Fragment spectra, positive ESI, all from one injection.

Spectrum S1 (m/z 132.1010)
major (> 30 %): 86.097 [C5H12N+ loss of CH2O2] / 132.101 [precursor]
moderate (5–30 %): 78.996 / 79.998 / 85.086 / 97.011 / 110.912 / 111.000 / 111.022 / 112.019 / 115.965 / 120.023
minor (≤ 5 %): 92.949 / 113.960 / 114.052 / 123.964
ID: Tentatively Leucine, CC(C)CC(N)C(=O)O or a related isomer (C6H13NO2, [M+H]+). Class: Carboxylic acids and derivatives. This scan alone may not settle the call. Estimated probability 0.51. Observed at 8.8 min.
Chance of each structure for C6H13NO2 [M+H]+: Leucine, CC(C)CC(N)C(=O)O, p=0.51; Isoleucine, CCC(C)C(N)C(=O)O, p=0.06; other, p=0.43

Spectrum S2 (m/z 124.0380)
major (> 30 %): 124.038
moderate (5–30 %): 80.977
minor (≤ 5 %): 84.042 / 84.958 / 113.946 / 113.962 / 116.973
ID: Ion formula probably C6H6NO2+. This scan alone may not settle the call. Observed at 8.8 min.

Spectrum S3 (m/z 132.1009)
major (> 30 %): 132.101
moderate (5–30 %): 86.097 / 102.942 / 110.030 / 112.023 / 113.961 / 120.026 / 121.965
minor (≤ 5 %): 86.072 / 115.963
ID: Likely formula C6H13NO2 ([M+H]+, ion C6H14NO2+). Observed at 8.9 min.

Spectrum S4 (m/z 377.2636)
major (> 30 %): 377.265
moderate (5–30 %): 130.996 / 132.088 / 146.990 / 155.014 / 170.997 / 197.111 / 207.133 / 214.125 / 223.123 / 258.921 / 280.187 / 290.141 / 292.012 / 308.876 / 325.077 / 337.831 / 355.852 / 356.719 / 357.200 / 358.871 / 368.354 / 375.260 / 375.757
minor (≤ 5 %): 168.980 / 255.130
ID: Ion formula C21H38NaO4+; adduct and structure open. This ion alone may not settle the call. Observed at 9.0 min.

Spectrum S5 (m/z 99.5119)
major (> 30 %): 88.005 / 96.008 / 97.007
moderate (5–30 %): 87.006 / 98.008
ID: Not annotated. Observed at 9.1 min.

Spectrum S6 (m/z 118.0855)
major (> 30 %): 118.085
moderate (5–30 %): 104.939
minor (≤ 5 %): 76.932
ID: Ion formula probably C5H12NO2+. This scan alone may not settle the call. Observed at 9.2 min.

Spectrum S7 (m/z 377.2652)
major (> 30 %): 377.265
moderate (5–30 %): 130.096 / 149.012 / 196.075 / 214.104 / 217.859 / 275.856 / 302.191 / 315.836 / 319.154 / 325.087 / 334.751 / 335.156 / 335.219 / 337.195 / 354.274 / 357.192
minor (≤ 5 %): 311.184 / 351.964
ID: Ion formula probably C23H37O4+. This scan alone may not settle the call. Observed at 9.2 min.

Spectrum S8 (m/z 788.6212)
major (> 30 %): 184.072 [C5H15NO4P+] / 788.614 [precursor]
moderate (5–30 %): 125.002 / 605.550 [C39H73O4+ loss of C5H14NO4P] / 606.552 / 786.596
minor (≤ 5 %): 81.069 / 166.056 / 175.134 / 185.074 / 186.077 / 265.159 / 268.855 / 283.137 / 339.278 / 369.354 / 402.904 / 410.225 / 466.900 / 522.108 / 524.378 / 526.501 / 575.048 / 583.415 / 601.527 / 605.489 / 607.575 / 665.832 / 706.407 / 726.369 / 739.261 / 764.953 / 784.578 / 785.583 / 785.641
ID: Likely formula C44H86NO8P ([M+H]+, ion C44H87NO8P+). Class: Glycerophospholipids. Estimated probability 0.91. Observed at 9.2 min.

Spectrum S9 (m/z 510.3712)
major (> 30 %): 142.025 [C2H9NO4P+] / 369.352 [C27H45+ loss of C2H8NO4P]
moderate (5–30 %): 147.117 [C11H15+] / 341.304 / 370.349 [C26H44N+ loss of C3H9O4P] / 510.371 [precursor]
minor (≤ 5 %): 97.101 / 121.100 / 137.132 / 161.135 / 342.303 / 477.303
ID: Likely CC(C)CCCC(C)C1CCC2C3CC=C4CC(OP(=O)(O)OCCN)CCC4(C)C3CCC12C or a close isomer (C29H52NO4P, [M+H]+). Class: Steroids and steroid derivatives. Estimated probability 0.74. Observed at 9.2 min.
Chance of each structure for C29H52NO4P [M+H]+: CC(C)CCCC(C)C1CCC2C3CC=C4CC(OP(=O)(O)OCCN)CCC4(C)C3CCC12C, p=0.34; other, p=0.66

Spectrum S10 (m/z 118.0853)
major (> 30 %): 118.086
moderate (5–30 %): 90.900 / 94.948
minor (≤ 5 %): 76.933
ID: Ion formula probably C5H12NO2+. Observed at 9.2 min.

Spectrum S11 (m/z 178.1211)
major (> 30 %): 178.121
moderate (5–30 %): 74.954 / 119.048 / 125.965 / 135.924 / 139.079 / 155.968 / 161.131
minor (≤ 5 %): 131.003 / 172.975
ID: Ion formula probably C11H16NO+. This scan alone may not settle the call. Observed at 9.3 min.

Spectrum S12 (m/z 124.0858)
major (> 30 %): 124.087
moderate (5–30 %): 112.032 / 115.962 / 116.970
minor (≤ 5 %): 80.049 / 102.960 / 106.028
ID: Likely inorganic or metal-containing ion. Estimated probability 0.80. Observed at 9.3 min.

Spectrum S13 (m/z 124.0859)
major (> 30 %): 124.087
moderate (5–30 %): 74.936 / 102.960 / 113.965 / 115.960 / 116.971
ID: Ion formula probably C6H10N3+. This scan alone may not settle the call. Observed at 9.4 min.

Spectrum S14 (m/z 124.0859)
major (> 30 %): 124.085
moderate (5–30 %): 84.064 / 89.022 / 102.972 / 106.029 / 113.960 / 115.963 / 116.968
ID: Ion formula C6H10N3+; adduct and structure open. This scan alone may not settle the call. Observed at 9.4 min.

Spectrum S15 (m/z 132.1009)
major (> 30 %): 86.096 [C5H12N+ loss of CH2O2] / 132.102 [precursor]
moderate (5–30 %): 89.906 / 90.052 / 97.010 / 99.008 / 111.020 / 112.015 / 114.976 / 115.960 / 120.028 / 122.023
ID: Likely formula C6H13NO2 ([M+H]+, ion C6H14NO2+). Class: Carboxylic acids and derivatives. This scan alone may not settle the call. Estimated probability 0.92. Observed at 9.4 min.
Chance of each structure for C6H13NO2 [M+H]+: Leucine, CC(C)CC(N)C(=O)O, p=0.42; Isoleucine, CCC(C)C(N)C(=O)O, p=0.08; other, p=0.50

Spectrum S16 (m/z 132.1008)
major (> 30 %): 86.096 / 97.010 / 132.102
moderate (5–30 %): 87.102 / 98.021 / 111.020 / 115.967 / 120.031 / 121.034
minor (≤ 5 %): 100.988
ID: Likely formula C6H13NO2 ([M+H]+, ion C6H14NO2+). Observed at 9.4 min.

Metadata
Source: Mus musculus
Instrument: maXis
Preparation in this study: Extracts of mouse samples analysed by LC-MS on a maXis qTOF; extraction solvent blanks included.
Sample: genotype: wild type; model: MUP-uPA
Project: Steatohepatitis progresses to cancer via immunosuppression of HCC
Tags: HCC, NAFLD, NASH
